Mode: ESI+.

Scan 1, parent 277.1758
[251.107,8], [233.120,3], [232.100,2], [231.141,2], [215.110,4], [202.110,2], [187.114,2], [173.135,2], [173.100,14], [172.097,100] [C8H14NO3+ loss of C4H11NO2], [158.081,7] [C7H12NO3+ loss of C5H13NO2], [155.072,2], [149.024,5] [C8H5O3+ loss of C4H20N2O2], [145.103,2], [123.118,2], [102.971,1], [95.087,2], [88.049,2], [87.045,56] [C4H7O2+ loss of C8H18N2O3], [86.061,3], [84.960,8], [81.071,3]
Annotation?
Ion formula probably C12H25N2O5+. RT = 161 s

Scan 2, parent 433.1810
[357.113,2], [226.071,7] [C10H12NO5+], [225.064,3], [224.055,9] [C10H10NO5+], [217.111,2], [208.064,2], [196.061,18] [C9H10NO4+], [195.052,10], [194.045,20] [C9H8NO4+], [183.149,2], [181.039,2], [173.081,4], [167.054,9], [166.050,100] [C8H8NO3+], [155.070,16] [C8H11O3+], [138.055,3], [123.044,3], [122.060,2], [111.045,2], [95.050,2], [86.097,4], [85.029,2]
Annotation?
C18H29N2O10+; most likely C18H25NO10 as [M+NH4]+. No structure assigned. RT = 149 s

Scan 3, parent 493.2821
[493.281,72] [C28H37N4O4+ (precursor)], [464.255,5] [C27H34N3O4+ loss of CH3N], [332.084,9], [331.081,42], [266.090,6], [265.086,27], [251.070,10] [C16H11O3+], [229.202,8], [210.084,8], [209.081,100] [C11H13O4+], [181.086,29] [C10H13O3+], [177.055,27] [C10H9O3+], [155.118,15] [C8H15N2O+], [153.091,11] [C9H13O2+], [149.060,35] [C9H9O2+], [125.060,7] [C7H9O2+], [121.065,11] [C8H9O+], [119.049,7] [C8H7O+], [106.042,5], [100.076,5] [C5H10NO+], [98.097,8] [C6H12N+], [93.034,10] [C6H5O+]
Annotation?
C28H37N4O4+; most likely C28H36N4O4 as [M+H]+. No structure assigned. A better scan would help confirm this. RT = 159 s.
Possible structures for C28H36N4O4 [M+H]+ (probability): 28% O=C1C2c3cc(ccc3OC2c2ccc(O)cc2)C2CC(O)=NCCCN1CCCCNCCCN2 | 10% O=C1CC2NCCCNCCCCN(CCCN1)C(=O)C=Cc1ccc(O)c(c1)Oc1ccc2cc1 | 9% O=C1CC2NCCCNCCCCN(CCCN1)C(=O)C1c3c(cccc32)OC1c1ccc(O)cc1 | 5% O=C1CC2NCCCCNCCCN(CCCN1)C(=O)C1c3cc2ccc3OC1c1ccc(O)cc1 | 48% other

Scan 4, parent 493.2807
[493.281,100] [C28H37N4O4+ (precursor)], [476.254,4] [C28H34N3O4+ loss of NH3], [465.258,4], [464.254,8] [C27H34N3O4+ loss of CH3N], [450.238,6] [C26H32N3O4+ loss of C2H5N], [419.197,3] [C25H27N2O4+ loss of C3H10N2], [322.143,5] [C18H18N4O2+•], [266.089,9], [265.086,37], [251.070,15], [229.202,11] [C11H25N4O+], [214.191,6] [C11H24N3O+], [212.175,4], [209.081,3] [C11H13O4+], [155.118,23] [C8H15N2O+], [129.139,4] [C7H17N2+], [120.058,6] [C8H8O+•], [119.049,10] [C8H7O+], [112.112,6] [C7H14N+], [100.076,7] [C5H10NO+], [98.097,10] [C6H12N+], [84.081,4] [C5H10N+]
What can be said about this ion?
Tentatively O=C1CC2NCCCNCCCCN(CCCN1)C(=O)C1c3c(cccc32)OC1c1ccc(O)cc1 or a related isomer (C28H36N4O4, [M+H]+). RT = 140 s.
Possible structures for C28H36N4O4 [M+H]+ (probability): 27% O=C1C2c3cc(ccc3OC2c2ccc(O)cc2)C2CC(O)=NCCCN1CCCCNCCCN2 | 15% O=C1CC2NCCCNCCCCN(CCCN1)C(=O)C=Cc1ccc(O)c(c1)Oc1ccc2cc1 | 14% O=C1CC2NCCCNCCCCN(CCCN1)C(=O)C1c3c(cccc32)OC1c1ccc(O)cc1 | 44% other

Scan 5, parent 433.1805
[357.105,2], [226.072,7] [C10H12NO5+], [225.059,11], [224.055,26] [C10H10NO5+], [208.060,12] [C10H10NO4+], [197.064,2], [196.060,23] [C9H10NO4+], [195.052,9], [194.045,21] [C9H8NO4+], [181.037,5], [180.066,3], [167.053,11], [166.050,100] [C8H8NO3+], [165.042,2], [155.070,6] [C8H11O3+], [153.055,3], [138.055,3], [137.047,3], [123.044,5] [C7H7O2+], [122.060,2], [110.060,2], [95.050,2]
What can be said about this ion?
C18H29N2O10+; most likely C18H25NO10 as [M+NH4]+. No structure assigned. RT = 138 s

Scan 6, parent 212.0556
[195.049,9], [194.045,74] [C9H8NO4+ loss of H2O], [181.086,7], [167.107,5], [167.073,19], [167.056,10], [166.050,100] [C8H8NO3+ loss of CH2O2], [151.027,5], [149.096,6], [149.062,6], [149.049,6], [138.055,15] [C7H8NO2+ loss of C2H2O3], [135.119,6], [130.088,13], [123.046,12], [122.060,12] [C7H8NO+ loss of C2H2O4], [110.060,34] [C6H8NO+ loss of C3H2O4], [109.102,8], [107.086,5], [95.086,5], [95.050,20] [C6H7O+ loss of C3H3NO4], [93.071,4]
Identity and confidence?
[M+H]+ of C9H9NO5, probably DIMBOA, COc1ccc2c(c1)OC(O)C(=O)N2O. Likely class: Benzoxazines. RT = 162 s.
Possible structures for C9H9NO5 [M+H]+ (probability): 76% DIMBOA, COc1ccc2c(c1)OC(O)C(=O)N2O | 24% other

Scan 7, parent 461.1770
[447.351,2], [385.099,9], [301.071,8] [C16H13O6+ loss of C3H16N2O5], [283.158,2], [265.148,7], [226.075,5], [219.142,5], [208.061,10] [C10H10NO4+], [196.061,9] [C9H10NO4+], [195.052,19] [C9H9NO4+•], [194.045,18] [C9H8NO4+], [180.068,6], [167.053,11], [166.050,100] [C8H8NO3+], [165.044,5], [138.057,5], [127.039,9] [C6H7O3+], [123.045,4], [109.029,7] [C6H5O2+], [95.051,4], [85.030,4], [81.035,4]
What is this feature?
C19H29N2O11+; most likely C19H25NO11 as [M+NH4]+. No structure assigned. RT = 165 s

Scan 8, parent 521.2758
[521.276,100] [C29H37N4O5+ (precursor)], [505.264,3], [504.255,8], [503.265,4], [493.283,7] [C28H37N4O4+ loss of CO], [419.196,6] [C25H27N2O4+ loss of C4H10N2O], [266.089,18], [265.086,86], [258.201,6], [257.197,30] [C12H25N4O2+], [240.191,4], [240.173,4], [239.186,26] [C12H23N4O+], [229.202,9] [C11H25N4O+], [157.136,5], [156.124,4], [155.118,35] [C8H15N2O+], [120.058,17] [C8H8O+•], [119.049,26] [C8H7O+], [113.072,3], [91.056,5], [85.077,5] [C4H9N2+]
Which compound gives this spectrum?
Ion formula probably C29H37N4O5+. RT = 149 s

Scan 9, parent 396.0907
[396.094,9] [C15H19NNaO10+ (precursor)], [236.130,5], [235.135,15], [235.098,52] [C13H15O4+ loss of C2H4NNaO6], [234.114,8] [C13H16NO3+ loss of C2H3NaO7], [233.117,7], [231.051,23] [C9H11O7+ loss of C6H8NNaO3], [227.108,5], [208.062,5], [203.056,18] [C8H11O6+ loss of C7H8NNaO4], [195.065,28] [C10H11O4+], [189.130,6], [185.042,100] [C6H10NaO5+], [177.055,70] [C10H9O3+], [149.061,6] [C9H9O2+], [145.030,7] [C9H5O2+], [127.040,7] [C6H7O3+], [109.030,7], [99.046,4], [97.029,5] [C5H5O2+], [85.030,6] [C4H5O2+], [81.071,6]
Best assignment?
Tentatively DIMBOA + O-Hex, COc1ccc2c(c1)OC(OC1OC(CO)C(O)C(O)C1O)C(=O)N2O or a related isomer (C15H19NO10, [M+Na]+). A better scan would help confirm this. RT = 156 s.
Possible structures for C15H19NO10 [M+Na]+ (probability): 56% DIMBOA + O-Hex, COc1ccc2c(c1)OC(OC1OC(CO)C(O)C(O)C1O)C(=O)N2O | 44% other

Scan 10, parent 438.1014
[409.098,3], [408.086,11], [407.082,48] [C16H18NNaO10+•], [277.146,3], [259.042,6] [C8H12NaO8+ loss of C9H9NO3], [216.027,7] [C9H7NNaO4+], [214.047,5] [C10H9NNaO3+], [213.037,13] [C7H10NaO6+], [197.042,6] [C7H10NaO5+], [185.042,13] [C6H10NaO5+], [170.050,8], [169.047,100] [C6H10NaO4+], [156.040,4], [155.032,4] [C5H8NaO4+], [153.016,4], [141.052,10] [C5H10NaO3+], [125.021,4] [C4H6NaO3+], [111.006,3], [109.028,2], [97.028,2], [96.019,5], [95.011,3]
Annotation?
C17H21NNaO11+; most likely C17H21NO11 as [M+Na]+. No structure assigned. Another ion of the same compound would help confirm this. RT = 163 s

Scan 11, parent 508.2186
[330.096,7], [302.102,15] [C16H16NO5+], [238.079,15], [237.076,100] [C12H13O5+], [210.089,13] [C11H14O4+•], [209.081,87] [C11H13O4+], [207.102,6] [C12H15O3+], [191.070,26] [C11H11O3+], [189.091,11] [C12H13O2+], [181.086,29] [C10H13O3+], [177.055,41] [C10H9O3+], [175.075,12] [C11H11O2+], [163.075,8] [C10H11O2+], [153.091,11] [C9H13O2+], [149.060,47] [C9H9O2+], [148.054,10], [137.061,8], [131.051,9], [121.065,16] [C8H9O+], [107.050,12] [C7H7O+], [106.042,8], [93.034,9] [C6H5O+]
Annotation?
C25H34NO10+; most likely C25H30O10 as [M+NH4]+. No structure assigned. RT = 162 s

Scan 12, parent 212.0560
[195.049,10], [194.045,75] [C9H8NO4+ loss of H2O], [181.086,9], [168.074,5], [167.109,3], [167.073,29], [167.056,13], [166.050,100] [C8H8NO3+ loss of CH2O2], [165.042,6], [151.027,7], [149.062,10], [149.049,5], [141.057,3], [138.055,14] [C7H8NO2+ loss of C2H2O3], [130.086,10], [123.044,12] [C7H7O2+ loss of C2H3NO3], [122.060,12] [C7H8NO+ loss of C2H2O4], [121.065,4], [110.060,32] [C6H8NO+ loss of C3H2O4], [95.050,21] [C6H7O+ loss of C3H3NO4], [95.038,3], [91.055,7] [C7H7+ loss of C2H3NO5]
What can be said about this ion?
[M+H]+ of C9H9NO5, probably DIMBOA, COc1ccc2c(c1)OC(O)C(=O)N2O. RT = 156 s.
Possible structures for C9H9NO5 [M+H]+ (probability): 77% DIMBOA, COc1ccc2c(c1)OC(O)C(=O)N2O | 23% other

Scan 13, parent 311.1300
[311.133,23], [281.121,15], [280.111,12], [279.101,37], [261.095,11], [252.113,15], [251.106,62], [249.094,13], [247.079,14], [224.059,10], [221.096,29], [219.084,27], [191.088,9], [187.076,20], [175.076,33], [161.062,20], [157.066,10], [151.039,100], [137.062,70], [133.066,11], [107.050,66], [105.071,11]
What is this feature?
Precursor loses CH2O to 281.121. Small ions: 107.050 C7H7O+. RT = 158 s

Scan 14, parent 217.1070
[217.107,75] [C10H17O5+ (precursor)], [199.096,10] [C10H15O4+ loss of H2O], [178.050,5], [174.084,11], [173.081,97] [C8H13O4+ loss of C2H4O], [158.081,4], [156.074,11], [155.070,100] [C8H11O3+ loss of C2H6O2], [147.065,2], [130.058,2], [129.055,25] [C6H9O3+ loss of C4H8O2], [127.075,5] [C7H11O2+ loss of C3H6O3], [113.060,2], [112.048,4], [111.044,61] [C6H7O2+ loss of C4H10O3], [101.060,16] [C5H9O2+ loss of C5H8O3], [89.060,12] [C4H9O2+ loss of C6H8O3], [89.024,2], [87.045,4], [85.065,3], [83.086,2], [83.050,15] [C5H7O+ loss of C5H10O4]
Annotation?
Tentatively Lactone G (AA-DEG), O=C1CCCCC(=O)OCCOCCO1 or a related isomer (C10H16O5, [M+H]+). RT = 140 s.
Possible structures for C10H16O5 [M+H]+ (probability): 31% Lactone G (AA-DEG), O=C1CCCCC(=O)OCCOCCO1 | 69% other

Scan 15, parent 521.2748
[521.276,100] [C29H37N4O5+ (precursor)], [505.262,4], [504.249,8] [C29H34N3O5+ loss of NH3], [503.276,4], [493.280,7], [419.206,4], [266.089,17], [265.086,84], [265.060,4], [258.204,4], [257.197,29] [C12H25N4O2+], [239.186,23] [C12H23N4O+], [229.202,9] [C11H25N4O+], [166.052,6], [157.134,6] [C8H17N2O+], [155.118,34] [C8H15N2O+], [133.088,10], [131.051,4], [120.057,17] [C8H8O+•], [119.051,20], [89.060,14], [85.077,5] [C4H9N2+]
What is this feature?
Ion formula probably C29H37N4O5+. RT = 143 s

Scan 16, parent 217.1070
[217.107,73] [C10H17O5+ (precursor)], [199.096,11] [C10H15O4+ loss of H2O], [179.058,2], [178.050,7], [174.084,11], [173.081,94] [C8H13O4+ loss of C2H4O], [158.997,2], [158.081,3], [156.074,10], [155.070,100] [C8H11O3+ loss of C2H6O2], [147.065,2], [129.055,24] [C6H9O3+ loss of C4H8O2], [127.076,5] [C7H11O2+ loss of C3H6O3], [112.048,4], [111.044,59] [C6H7O2+ loss of C4H10O3], [101.060,15] [C5H9O2+ loss of C5H8O3], [98.976,2], [89.060,11] [C4H9O2+ loss of C6H8O3], [89.024,3], [87.045,4] [C4H7O2+ loss of C6H10O3], [85.065,3], [83.050,15] [C5H7O+ loss of C5H10O4]
What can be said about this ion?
Tentatively Lactone G (AA-DEG), O=C1CCCCC(=O)OCCOCCO1 or a related isomer (C10H16O5, [M+H]+). RT = 145 s.
Possible structures for C10H16O5 [M+H]+ (probability): 31% Lactone G (AA-DEG), O=C1CCCCC(=O)OCCOCCO1 | 69% other

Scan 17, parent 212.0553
[195.048,10], [194.045,73] [C9H8NO4+ loss of H2O], [181.086,2], [167.070,4], [167.053,12], [166.050,100] [C8H8NO3+ loss of CH2O2], [165.042,2], [151.026,7], [149.060,2], [149.047,5], [141.055,2], [138.055,13] [C7H8NO2+ loss of C2H2O3], [124.047,1], [123.044,13] [C7H7O2+ loss of C2H3NO3], [122.060,11] [C7H8NO+ loss of C2H2O4], [111.064,2], [110.060,31] [C6H8NO+ loss of C3H2O4], [96.053,1], [95.050,18] [C6H7O+ loss of C3H3NO4], [91.055,3], [85.029,1], [84.960,3]
Identity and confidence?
[M+H]+ of C9H9NO5, probably DIMBOA, COc1ccc2c(c1)OC(O)C(=O)N2O. Likely class: Benzoxazines. RT = 138 s.
Possible structures for C9H9NO5 [M+H]+ (probability): 79% DIMBOA, COc1ccc2c(c1)OC(O)C(=O)N2O | 21% other

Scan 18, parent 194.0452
[194.045,29] [C9H8NO4+ (precursor)], [178.050,14], [177.055,11], [167.053,10], [166.050,100] [C8H8NO3+ loss of CO], [161.060,5], [153.055,3], [151.026,4], [150.055,10] [C8H8NO2+ loss of CO2], [149.047,4], [145.028,7], [140.071,2], [138.055,5] [C7H8NO2+ loss of C2O2], [137.047,3], [135.044,5] [C8H7O2+ loss of CHNO2], [133.065,3], [123.044,6] [C7H7O2+ loss of C2HNO2], [122.060,6] [C7H8NO+ loss of C2O3], [110.060,17] [C6H8NO+ loss of C3O3], [105.070,3], [95.050,10] [C6H7O+ loss of C3HNO3], [95.037,1]
Which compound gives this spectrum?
The ion is C9H8NO4+. RT = 157 s.
Possible structures (probability): 30% DIMBOA, COc1ccc2c(c1)OC(O)C(=O)N2O as [M+H-H2O]+ | 5% 6-methoxy-2-oxo-1,3-benzoxazole-3-carbaldehyde, COc1ccc2c(c1)oc(=O)n2C=O as [M+H]+ | 65% other

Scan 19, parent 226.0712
[208.064,3], [195.053,1], [180.065,2], [170.081,2], [167.053,10], [166.050,100] [C8H8NO3+ loss of C2H4O2], [165.042,3], [158.081,1], [155.060,1], [151.026,4], [141.055,2], [138.055,9] [C7H8NO2+ loss of C3H4O3], [124.047,1], [123.044,10] [C7H7O2+ loss of C3H5NO3], [122.060,9] [C7H8NO+ loss of C3H4O4], [110.060,12] [C6H8NO+ loss of C4H4O4], [95.050,12] [C6H7O+ loss of C4H5NO4]
Identity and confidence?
[M+H]+ of C10H11NO5; best candidate, uncertain: HDMBOA, COc1ccc2c(c1)OC(O)C(=O)N2OC. RT = 165 s.
Possible structures for C10H11NO5 [M+H]+ (probability): 66% HDMBOA, COc1ccc2c(c1)OC(O)C(=O)N2OC | 4% 4-hydroxy-2,7-dimethoxy-1,4-benzoxazin-3-one, COc1ccc2c(c1)OC(OC)C(=O)N2O | 3% COC(=O)C(=O)Nc1cc(OC)ccc1O (in silico) | 27% other

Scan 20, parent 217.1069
[217.107,70] [C10H17O5+ (precursor)], [199.096,8] [C10H15O4+ loss of H2O], [189.091,6], [178.050,7], [174.087,8], [173.081,82] [C8H13O4+ loss of C2H4O], [172.097,6], [158.081,38], [156.074,9], [155.070,100] [C8H11O3+ loss of C2H6O2], [129.055,20] [C6H9O3+ loss of C4H8O2], [127.077,5], [116.987,3], [112.049,4], [111.044,50] [C6H7O2+ loss of C4H10O3], [101.060,15] [C5H9O2+ loss of C5H8O3], [98.977,4], [89.060,8] [C4H9O2+ loss of C6H8O3], [87.045,22] [C4H7O2+ loss of C6H10O3], [86.061,6], [85.066,3], [83.050,13] [C5H7O+ loss of C5H10O4]
Annotation?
Tentatively Lactone G (AA-DEG), O=C1CCCCC(=O)OCCOCCO1 or a related isomer (C10H16O5, [M+H]+). RT = 152 s.
Possible structures for C10H16O5 [M+H]+ (probability): 30% Lactone G (AA-DEG), O=C1CCCCC(=O)OCCOCCO1 | 70% other

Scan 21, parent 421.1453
[317.118,3], [261.110,11] [C10H17N2O6+ loss of C6H8O5], [243.074,3], [242.066,15] [C10H12NO6+ loss of C6H13NO5], [225.059,13], [224.055,100] [C10H10NO5+ loss of C6H15NO6], [224.035,5], [224.026,3], [223.135,2], [197.064,9], [196.060,64] [C9H10NO4+], [181.037,11] [C8H7NO4+•], [179.061,3], [168.067,2], [164.035,2], [153.056,7], [137.049,5], [136.041,2], [123.118,1], [89.061,3], [86.098,1], [85.029,2]
Best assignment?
Likely COc1ccc2c(c1OC)OC(OC1OC(CO)C(O)C(O)C1O)C(=O)N2O or a close isomer (C16H21NO11, [M+NH4]+). Likely class: Organooxygen compounds. RT = 161 s.
Possible structures for C16H21NO11 [M+NH4]+ (probability): 71% COc1ccc2c(c1OC)OC(OC1OC(CO)C(O)C(O)C1O)C(=O)N2O | 29% other

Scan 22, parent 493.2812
[493.281,100] [C28H37N4O4+ (precursor)], [464.254,8] [C27H34N3O4+ loss of CH3N], [266.089,8], [265.086,34], [251.070,14], [229.202,13] [C11H25N4O+], [223.060,45] [C9H9N3O4+•], [214.191,7] [C11H24N3O+], [210.087,14] [C9H12N3O3+], [209.081,51] [C11H13O4+], [192.078,8] [C9H10N3O2+], [191.070,6] [C11H11O3+], [181.086,11] [C10H13O3+], [177.055,17] [C10H9O3+], [163.039,6] [C9H7O3+], [155.118,22] [C8H15N2O+], [149.060,14] [C9H9O2+], [120.058,7] [C8H8O+•], [119.049,11] [C8H7O+], [112.112,7] [C7H14N+], [100.077,6], [98.097,10] [C6H12N+]
Best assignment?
Tentatively O=C1C2c3cc(ccc3OC2c2ccc(O)cc2)C2CC(O)=NCCCN1CCCCNCCCN2 or a related isomer (C28H36N4O4, [M+H]+). RT = 152 s.
Possible structures for C28H36N4O4 [M+H]+ (probability): 38% O=C1C2c3cc(ccc3OC2c2ccc(O)cc2)C2CC(O)=NCCCN1CCCCNCCCN2 | 12% O=C1CC2NCCCNCCCCN(CCCN1)C(=O)C=Cc1ccc(O)c(c1)Oc1ccc2cc1 | 6% O=C1CC2NCCCNCCCCN(CCCN1)C(=O)C1c3c(cccc32)OC1c1ccc(O)cc1 | 44% other

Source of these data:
Organism: Zea mays
MS platform: Q-Exactive
Sample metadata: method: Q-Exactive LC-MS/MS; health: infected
Title: 3D-Maize I
Keywords: Maize, Metabolomics, LC-MS/MS
Repository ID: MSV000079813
